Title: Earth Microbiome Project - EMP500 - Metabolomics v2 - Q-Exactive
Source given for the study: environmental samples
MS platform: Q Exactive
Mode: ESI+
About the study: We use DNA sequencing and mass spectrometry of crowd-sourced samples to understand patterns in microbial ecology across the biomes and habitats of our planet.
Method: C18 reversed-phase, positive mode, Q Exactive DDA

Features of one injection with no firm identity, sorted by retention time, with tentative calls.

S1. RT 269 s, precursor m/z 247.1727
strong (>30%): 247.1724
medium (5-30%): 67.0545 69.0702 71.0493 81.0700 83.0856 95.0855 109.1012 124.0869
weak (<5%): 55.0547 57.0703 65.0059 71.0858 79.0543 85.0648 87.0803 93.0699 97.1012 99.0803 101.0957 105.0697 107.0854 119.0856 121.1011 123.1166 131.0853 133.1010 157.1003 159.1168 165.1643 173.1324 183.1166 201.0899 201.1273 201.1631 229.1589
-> Formula candidates: C13H27O2S+ (score 0.85, explains 86%). The first would be C13H26O2S as [M+H]+. Under C13H27O2S+: fragments: 165.1643 C12H21+, 133.1010 C10H13+, 123.1166 C9H15+, 119.0856 C9H11+, 109.1012 C8H13+, 107.0854 C8H11+, 105.0697 C8H9+, 101.0957 C6H13O+, 99.0803 C6H11O+, 97.1012 C7H13+, 95.0855 C7H11+, 93.0699 C7H9+, 87.0803 C5H11O+, 85.0648 C5H9O+, 83.0856 C6H11+, 81.0700 C6H9+, 79.0543 C6H7+, 71.0858 C5H11+, 71.0493 C4H7O+, 69.0702 C5H9+, 67.0545 C5H7+, 65.0059 CH5OS+, 57.0703 C4H9+, 55.0547 C4H7+.

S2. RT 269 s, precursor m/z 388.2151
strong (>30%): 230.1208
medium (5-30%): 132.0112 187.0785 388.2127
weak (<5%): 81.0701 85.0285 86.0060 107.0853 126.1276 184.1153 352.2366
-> Tentative composition C19H34NO5S+. A better scan would help confirm this. Estimated probability 0.73.
Peak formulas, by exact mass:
132.0112: C4H6NO2S+
187.0785: C9H15O2S+
230.1208: C11H20NO2S+
388.2127: precursor

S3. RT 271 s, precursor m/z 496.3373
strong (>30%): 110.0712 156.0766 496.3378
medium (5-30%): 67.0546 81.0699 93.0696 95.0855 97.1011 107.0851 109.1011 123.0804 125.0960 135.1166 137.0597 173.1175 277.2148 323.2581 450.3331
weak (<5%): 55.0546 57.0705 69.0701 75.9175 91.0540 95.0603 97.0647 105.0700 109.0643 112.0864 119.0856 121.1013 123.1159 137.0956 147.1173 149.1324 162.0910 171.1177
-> Formula candidates: C26H46N3O6+ (score 0.82, explains 100%). The first would be C26H45N3O6 as [M+H]+. Under C26H46N3O6+: assigned ions: 450.3331 C25H44N3O4+, 323.2581 C20H35O3+, 173.1175 C9H17O3+, 171.1177 C13H15+, 162.0910 C10H12NO+, 156.0766 C6H10N3O2+, 149.1324 C11H17+, 147.1173 C11H15+, 137.0956 C9H13O+, 137.0597 C8H9O2+, 135.1166 C10H15+, 125.0960 C8H13O+, 123.1159 C9H15+, 123.0804 C8H11O+, 119.0856 C9H11+, 112.0864 C5H10N3+, 110.0712 C5H8N3+, 109.1011 C8H13+, 109.0643 C7H9O+, 107.0851 C8H11+, 105.0700 C8H9+, 97.1011 C7H13+, 97.0647 C6H9O+, 95.0855 C7H11+, 95.0603 C5H7N2+, 93.0696 C7H9+, 91.0540 C7H7+, 81.0699 C6H9+, 69.0701 C5H9+, 67.0546 C5H7+, 57.0705 C4H9+, 55.0546 C4H7+. Losses from the precursor: CH2O2 to 450.3331.

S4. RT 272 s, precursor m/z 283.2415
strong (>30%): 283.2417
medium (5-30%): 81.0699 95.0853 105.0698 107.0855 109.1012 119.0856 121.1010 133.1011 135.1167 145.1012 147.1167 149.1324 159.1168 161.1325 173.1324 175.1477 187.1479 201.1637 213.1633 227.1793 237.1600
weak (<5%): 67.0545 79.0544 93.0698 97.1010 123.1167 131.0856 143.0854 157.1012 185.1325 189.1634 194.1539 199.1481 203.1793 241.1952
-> Ion formula C21H31+; adduct and structure open. Estimated probability 0.95.
Chance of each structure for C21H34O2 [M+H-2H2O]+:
C=CC1CCC2C3C(O)CC4CC(O)CCC4(C)C3CCC12C (16%)
C=CC1CCC2C3CCC4CC(O)CCC4(C)C3CC(O)C12C (9%)
other (75%)
Peak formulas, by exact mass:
67.0545: C5H7+
79.0544: C6H7+
81.0699: C6H9+
93.0698: C7H9+
95.0853: C7H11+
97.1010: C7H13+
105.0698: C8H9+
107.0855: C8H11+
109.1012: C8H13+
119.0856: C9H11+
123.1167: C9H15+
131.0856: C10H11+
133.1011: C10H13+
135.1167: C10H15+
143.0854: C11H11+
145.1012: C11H13+
147.1167: C11H15+
149.1324: C11H17+
157.1012: C12H13+
159.1168: C12H15+
161.1325: C12H17+
173.1324: C13H17+
175.1477: C13H19+
185.1325: C14H17+ (loss of C7H14)
187.1479: C14H19+ (loss of C7H12)
189.1634: C14H21+ (loss of C7H10)
199.1481: C15H19+ (loss of C6H12)
201.1637: C15H21+ (loss of C6H10)
203.1793: C15H23+ (loss of C6H8)
213.1633: C16H21+ (loss of C5H10)
227.1793: C17H23+ (loss of C4H8)
241.1952: C18H25+ (loss of C3H6)
283.2417: precursor

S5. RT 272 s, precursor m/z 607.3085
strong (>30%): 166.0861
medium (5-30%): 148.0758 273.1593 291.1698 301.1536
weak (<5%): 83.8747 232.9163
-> By mass alone: 166.0861 C9H12NO2+.

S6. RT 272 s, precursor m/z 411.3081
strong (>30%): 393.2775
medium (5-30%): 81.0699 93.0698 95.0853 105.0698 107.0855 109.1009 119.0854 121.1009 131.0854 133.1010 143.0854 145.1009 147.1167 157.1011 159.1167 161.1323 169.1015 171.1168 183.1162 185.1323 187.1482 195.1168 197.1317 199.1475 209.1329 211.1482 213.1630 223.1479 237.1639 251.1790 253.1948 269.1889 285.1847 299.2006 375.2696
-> By mass alone: 171.1168 C13H15+, 169.1015 C13H13+, 161.1323 C12H17+, 159.1167 C12H15+, 157.1011 C12H13+, 147.1167 C11H15+, 145.1009 C11H13+, 143.0854 C11H11+, 133.1010 C10H13+, 131.0854 C10H11+, 119.0854 C9H11+, 109.1009 C8H13+, 107.0855 C8H11+, 105.0698 C8H9+, 95.0853 C7H11+, 93.0698 C7H9+, 81.0699 C6H9+.

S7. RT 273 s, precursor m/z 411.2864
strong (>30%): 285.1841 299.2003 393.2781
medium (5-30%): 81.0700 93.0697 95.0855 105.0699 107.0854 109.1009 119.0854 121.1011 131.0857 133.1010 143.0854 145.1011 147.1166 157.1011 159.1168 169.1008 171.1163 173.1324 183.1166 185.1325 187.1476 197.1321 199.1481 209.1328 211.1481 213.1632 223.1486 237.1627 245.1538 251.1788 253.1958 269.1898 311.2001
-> By mass alone: 173.1324 C13H17+, 171.1163 C13H15+, 169.1008 C13H13+, 159.1168 C12H15+, 157.1011 C12H13+, 147.1166 C11H15+, 145.1011 C11H13+, 143.0854 C11H11+, 133.1010 C10H13+, 131.0857 C10H11+, 119.0854 C9H11+, 109.1009 C8H13+, 107.0854 C8H11+, 105.0699 C8H9+, 95.0855 C7H11+, 93.0697 C7H9+, 81.0700 C6H9+.

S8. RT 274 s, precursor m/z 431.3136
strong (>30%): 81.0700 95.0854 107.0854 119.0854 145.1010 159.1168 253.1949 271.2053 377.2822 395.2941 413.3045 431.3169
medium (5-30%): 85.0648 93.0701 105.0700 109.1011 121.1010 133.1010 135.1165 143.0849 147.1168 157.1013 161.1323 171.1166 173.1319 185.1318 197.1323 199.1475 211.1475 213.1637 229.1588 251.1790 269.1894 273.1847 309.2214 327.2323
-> Tentative composition C27H43O4+. A better scan would help confirm this. Estimated probability 0.63.
Peak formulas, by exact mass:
81.0700: C6H9+
85.0648: C5H9O+
93.0701: C7H9+
95.0854: C7H11+
105.0700: C8H9+
107.0854: C8H11+
109.1011: C8H13+
119.0854: C9H11+
133.1010: C10H13+
135.1165: C10H15+
143.0849: C11H11+
145.1010: C11H13+
147.1168: C11H15+
157.1013: C12H13+
159.1168: C12H15+
161.1323: C12H17+
171.1166: C13H15+
173.1319: C13H17+
185.1318: C14H17+
197.1323: C15H17+
199.1475: C15H19+
211.1475: C16H19+
213.1637: C16H21+
229.1588: C16H21O+
253.1949: C19H25+
269.1894: C19H25O+
271.2053: C19H27O+
273.1847: C18H25O2+
327.2323: C22H31O2+
395.2941: C27H39O2+ (loss of 2 H2O)
413.3045: C27H41O3+ (loss of H2O)
431.3169: precursor
